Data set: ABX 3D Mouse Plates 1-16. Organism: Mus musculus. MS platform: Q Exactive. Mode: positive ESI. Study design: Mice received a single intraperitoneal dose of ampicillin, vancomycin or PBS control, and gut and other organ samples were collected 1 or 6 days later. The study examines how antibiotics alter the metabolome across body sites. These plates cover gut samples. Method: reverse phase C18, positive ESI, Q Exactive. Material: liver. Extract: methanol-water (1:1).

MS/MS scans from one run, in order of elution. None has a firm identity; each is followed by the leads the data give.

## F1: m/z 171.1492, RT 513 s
strong (>30%): 171.149 [C9H19N2O+ (precursor)] 89.071 [C3H9N2O+ (loss of C6H10)] 72.045 [C3H6NO+ (loss of C6H13N)]
medium (5-30%): 116.972 83.086 [C6H11+ (loss of C3H8N2O)] 121.957 92.049 [C6H6N+ (loss of C3H13NO)] 93.057 55.055 [C4H7+ (loss of C5H12N2O)]
weak (<5%): 139.988 139.967 122.965 60.931
Best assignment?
[M+H]+ of C9H18N2O; best candidate, uncertain: 3-Cyclohexyl-1,1-dimethylurea, CN(C)C(=O)NC1CCCCC1.
Candidates for C9H18N2O [M+H]+, with the chance of each: 3-Cyclohexyl-1,1-dimethylurea, CN(C)C(=O)NC1CCCCC1 58% | other 42%

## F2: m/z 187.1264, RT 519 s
strong (>30%): 88.022 [C3H6NS+ (loss of C6H13N)] 187.127 [C9H19N2S+ (precursor)]
medium (5-30%): 122.965 83.086 [C6H11+ (loss of C3H8N2S)] 142.068 [C7H12NS+ (loss of C2H7N)] 145.980 134.961
weak (<5%): 118.967 74.097 116.952 151.002
Which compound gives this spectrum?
[M+H]+ of C9H18N2S; best candidate, uncertain: 3-cyclohexyl-1,1-dimethylthiourea, CN(C)C(=S)NC1CCCCC1.
Candidates for C9H18N2S [M+H]+, with the chance of each: 3-cyclohexyl-1,1-dimethylthiourea, CN(C)C(=S)NC1CCCCC1 61% | other 39%

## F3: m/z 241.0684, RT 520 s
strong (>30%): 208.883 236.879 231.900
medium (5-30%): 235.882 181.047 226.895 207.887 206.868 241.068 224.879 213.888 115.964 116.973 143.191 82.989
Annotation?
Likely inorganic or metal-containing ion.

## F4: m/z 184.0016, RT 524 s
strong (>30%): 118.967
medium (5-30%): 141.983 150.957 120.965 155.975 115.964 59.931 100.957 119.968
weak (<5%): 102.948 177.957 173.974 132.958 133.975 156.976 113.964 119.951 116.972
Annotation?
Likely inorganic or metal-containing ion.

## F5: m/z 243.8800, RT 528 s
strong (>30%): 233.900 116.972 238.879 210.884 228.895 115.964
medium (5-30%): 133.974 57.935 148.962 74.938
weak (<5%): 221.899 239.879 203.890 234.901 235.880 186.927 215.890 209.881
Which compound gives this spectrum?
Likely inorganic or metal-containing ion.

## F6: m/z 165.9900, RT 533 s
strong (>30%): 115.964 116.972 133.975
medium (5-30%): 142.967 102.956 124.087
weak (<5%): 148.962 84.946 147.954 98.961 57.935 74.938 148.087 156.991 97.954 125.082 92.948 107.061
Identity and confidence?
Likely inorganic or metal-containing ion.

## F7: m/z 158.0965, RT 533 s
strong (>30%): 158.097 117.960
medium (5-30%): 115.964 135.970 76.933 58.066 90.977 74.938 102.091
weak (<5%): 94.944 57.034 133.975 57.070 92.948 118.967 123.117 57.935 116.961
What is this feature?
Likely inorganic or metal-containing ion.

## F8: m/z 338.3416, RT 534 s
strong (>30%): 338.342 [C22H44NO+ (precursor)] 97.101 [C7H13+] 69.070 [C5H9+] 83.086 [C6H11+] 95.085 [C7H11+] 57.070 [C4H9+] 81.070 [C6H9+] 303.305 [C22H39+ (loss of H2O + NH3)] 321.315 [C22H41O+ (loss of NH3)]
medium (5-30%): 135.117 [C10H15+] 71.086 [C5H11+] 55.055 [C4H7+] 111.117 [C8H15+] 149.132 [C11H17+ (loss of C11H27NO)] 85.101 [C6H13+] 109.101 [C8H13+] 100.075 [C5H10NO+] 111.081 [C7H11O+]
Which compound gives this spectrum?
Likely formula C22H43NO ([M+H]+, ion C22H44NO+). Likely class: Fatty Acyls.

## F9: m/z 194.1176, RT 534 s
strong (>30%): 194.118 [C11H16NO2+ (precursor)] 135.044 [C8H7O2+ (loss of C3H9N)]
medium (5-30%): 58.066 [C3H8N+ (loss of C8H8O2)]
weak (<5%): 107.049 [C7H7O+ (loss of C4H9NO)] 136.047 152.144 148.977 59.073
What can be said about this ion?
[M]+ of C11H16NO2; best candidate, uncertain: (4-carboxyphenyl)methyl-trimethylazanium, C[N+](C)(C)Cc1ccc(C(=O)O)cc1.
Candidates for C11H16NO2 [M]+, with the chance of each: (4-carboxyphenyl)methyl-trimethylazanium, C[N+](C)(C)Cc1ccc(C(=O)O)cc1 58% | (3-carboxyphenyl)methyl-trimethylazanium, C[N+](C)(C)Cc1cccc(C(=O)O)c1 6% | other 36%

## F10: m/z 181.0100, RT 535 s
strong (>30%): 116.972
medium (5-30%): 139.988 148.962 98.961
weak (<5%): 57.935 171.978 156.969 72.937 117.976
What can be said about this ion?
Likely inorganic or metal-containing ion.

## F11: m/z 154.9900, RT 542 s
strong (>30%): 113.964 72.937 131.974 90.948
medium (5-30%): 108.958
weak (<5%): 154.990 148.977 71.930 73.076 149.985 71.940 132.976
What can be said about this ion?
Likely inorganic or metal-containing ion.

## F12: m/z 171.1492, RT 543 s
strong (>30%): 89.071 [C3H9N2O+ (loss of C6H10)] 171.149 [C9H19N2O+ (precursor)] 72.045 [C3H6NO+ (loss of C6H13N)]
medium (5-30%): 83.086 [C6H11+ (loss of C3H8N2O)] 116.972 92.049 [C6H6N+ (loss of C3H13NO)] 93.057 55.055 [C4H7+ (loss of C5H12N2O)]
weak (<5%): 121.957 139.988 139.967 148.962 122.965 119.957
What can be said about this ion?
[M+H]+ of C9H18N2O; best candidate, uncertain: 3-Cyclohexyl-1,1-dimethylurea, CN(C)C(=O)NC1CCCCC1.
Candidates for C9H18N2O [M+H]+, with the chance of each: 3-Cyclohexyl-1,1-dimethylurea, CN(C)C(=O)NC1CCCCC1 58% | other 42%

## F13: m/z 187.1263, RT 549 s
strong (>30%): 88.022 [C3H6NS+ (loss of C6H13N)] 187.126 [C9H19N2S+ (precursor)]
medium (5-30%): 83.086 [C6H11+ (loss of C3H8N2S)] 122.964 74.097 [C4H12N+ (loss of C5H7NS)]
weak (<5%): 105.048 [C3H9N2S+ (loss of C6H10)] 142.068 [C7H12NS+ (loss of C2H7N)] 183.932 50.004 95.008 75.885
Which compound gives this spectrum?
[M+H]+ of C9H18N2S; best candidate, uncertain: 3-cyclohexyl-1,1-dimethylthiourea, CN(C)C(=S)NC1CCCCC1.
Candidates for C9H18N2S [M+H]+, with the chance of each: 3-cyclohexyl-1,1-dimethylthiourea, CN(C)C(=S)NC1CCCCC1 62% | other 38%

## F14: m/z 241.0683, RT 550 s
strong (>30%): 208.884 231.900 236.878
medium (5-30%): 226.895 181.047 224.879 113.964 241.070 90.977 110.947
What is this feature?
Composition C9H14NaO6+; not identified further. Some main peaks are unassigned, so the spectrum may be mixed.

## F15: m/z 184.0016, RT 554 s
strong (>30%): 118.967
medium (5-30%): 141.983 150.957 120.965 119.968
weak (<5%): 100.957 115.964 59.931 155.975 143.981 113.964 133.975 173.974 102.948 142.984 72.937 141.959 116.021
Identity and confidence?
Likely inorganic or metal-containing ion.

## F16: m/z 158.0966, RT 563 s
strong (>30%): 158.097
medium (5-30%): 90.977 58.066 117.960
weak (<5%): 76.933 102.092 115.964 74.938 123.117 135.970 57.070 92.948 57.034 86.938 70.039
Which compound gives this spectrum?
Unassigned.

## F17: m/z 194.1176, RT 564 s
strong (>30%): 194.118 [C11H16NO2+ (precursor)] 135.044 [C8H7O2+ (loss of C3H9N)]
medium (5-30%): 58.066 [C3H8N+ (loss of C8H8O2)]
weak (<5%): 135.117 [C10H15+ (loss of CHNO2)] 149.060 107.049 128.924 67.984
Best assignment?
[M]+ of C11H16NO2; best candidate, uncertain: (4-carboxyphenyl)methyl-trimethylazanium, C[N+](C)(C)Cc1ccc(C(=O)O)cc1.
Candidates for C11H16NO2 [M]+, with the chance of each: (4-carboxyphenyl)methyl-trimethylazanium, C[N+](C)(C)Cc1ccc(C(=O)O)cc1 58% | (3-carboxyphenyl)methyl-trimethylazanium, C[N+](C)(C)Cc1cccc(C(=O)O)c1 6% | other 36%

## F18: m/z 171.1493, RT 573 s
strong (>30%): 89.071 [C3H9N2O+ (loss of C6H10)] 171.149 [C9H19N2O+ (precursor)] 72.045 [C3H6NO+ (loss of C6H13N)]
medium (5-30%): 83.086 [C6H11+ (loss of C3H8N2O)] 55.055 [C4H7+ (loss of C5H12N2O)]
weak (<5%): 116.972 93.058 92.050 167.904 87.933
Best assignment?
Likely formula C9H18N2O ([M+H]+, ion C9H19N2O+).
Candidates for C9H18N2O [M+H]+, with the chance of each: 3-Cyclohexyl-1,1-dimethylurea, CN(C)C(=O)NC1CCCCC1 28% | other 72%

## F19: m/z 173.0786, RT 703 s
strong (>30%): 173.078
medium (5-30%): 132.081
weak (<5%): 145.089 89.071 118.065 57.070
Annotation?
Likely inorganic or metal-containing ion. This scan alone may not settle the call.

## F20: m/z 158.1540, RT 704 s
strong (>30%): 158.154 [C9H20NO+ (precursor)] 58.066 [C3H8N+ (loss of C6H12O)]
medium (5-30%): 90.977 123.117 [C9H15+ (loss of H2O + NH3)] 102.091 [C5H12NO+ (loss of C4H8)]
weak (<5%): 85.065 [C5H9O+ (loss of C4H11N)] 57.070 [C4H9+ (loss of C5H11NO)] 81.070 [C6H9+ (loss of C3H11NO)] 84.081
What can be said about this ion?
[M+H]+ of C9H19NO, probably 2,2,6,6-Tetramethyl-4-piperidinol, CC1(C)CC(O)CC(C)(C)N1.
Candidates for C9H19NO [M+H]+, with the chance of each: 2,2,6,6-Tetramethyl-4-piperidinol, CC1(C)CC(O)CC(C)(C)N1 76% | other 24%

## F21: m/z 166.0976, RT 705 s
strong (>30%): 124.087 [C6H10N3+ (loss of C2H2O)] 166.097 [C8H12N3O+ (precursor)] 125.082 115.964 148.087 [C8H10N3+ (loss of H2O)]
medium (5-30%): 83.061 [C4H7N2+ (loss of C4H5NO)] 142.967 107.060 [C6H7N2+ (loss of C2H5NO)] 116.972 149.082 133.975 125.071 [C6H9N2O+ (loss of C2H3N)] 149.071 [C8H9N2O+ (loss of NH3)]
weak (<5%): 126.077 102.956 59.061 123.079 123.092
What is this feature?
Likely formula C8H11N3O ([M+H]+, ion C8H12N3O+).
Candidates for C8H11N3O [M+H]+, with the chance of each: N-(2,5-dimethylpyrimidin-4-yl)acetamide, CC(=O)Nc1nc(C)ncc1C (in silico) 9% | CC(=O)Nc1cnc(C)nc1C (in silico) 4% | CC(=O)Nc1nc(C)cnc1C (in silico) 4% | other 83%

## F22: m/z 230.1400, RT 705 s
strong (>30%): 230.140 [C12H16N5+ (precursor)] 58.066 [C3H8N+ (loss of C9H8N4)]
medium (5-30%): 189.114 [C10H13N4+ (loss of C2H3N)] 148.087 [C8H10N3+ (loss of C4H6N2)] 62.061 212.238
weak (<5%): 190.097 149.072 172.087 57.070 107.060 213.115 187.158 131.935 106.848
What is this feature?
Composition C12H16N5+; not identified further. This scan alone may not settle the call.

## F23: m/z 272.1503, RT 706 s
strong (>30%): 272.151 [C14H18N5O+ (precursor)] 230.140 [C12H16N5+ (loss of C2H2O)] 231.124 [C12H15N4O+ (loss of C2H3N)]
weak (<5%): 231.143 191.773 238.781 57.943
What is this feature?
Best ion formula, uncertain: C14H18N5O+. This scan alone may not settle the call.

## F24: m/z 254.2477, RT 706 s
strong (>30%): 254.248 [C16H32NO+ (precursor)] 185.889 212.237 [C14H30N+ (loss of C2H2O)] 69.070 [C5H9+ (loss of C11H23NO)]
medium (5-30%): 186.888 97.101 [C7H13+ (loss of C9H19NO)] 60.045 [C2H6NO+ (loss of C14H26)] 83.086 [C6H11+ (loss of C10H21NO)] 57.070 [C4H9+ (loss of C12H23NO)] 111.117 [C8H15+ (loss of C8H17NO)] 64.978 128.998
weak (<5%): 55.055 [C4H7+ (loss of C12H25NO)]
What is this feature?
Composition C16H32NO+; not identified further.
Candidates, with the chance of each: N-[(Z)-tetradec-9-enyl]acetamide, CCCCC=CCCCCCCCCNC(C)=O as [M+H]+ 18% | N-(3-hydroxytetradecan-2-yl)acetamide, CCCCCCCCCCCC(O)C(C)NC(C)=O as [M+H-H2O]+ 11% | other 71%

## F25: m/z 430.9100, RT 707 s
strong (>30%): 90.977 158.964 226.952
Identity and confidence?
Likely inorganic or metal-containing ion.
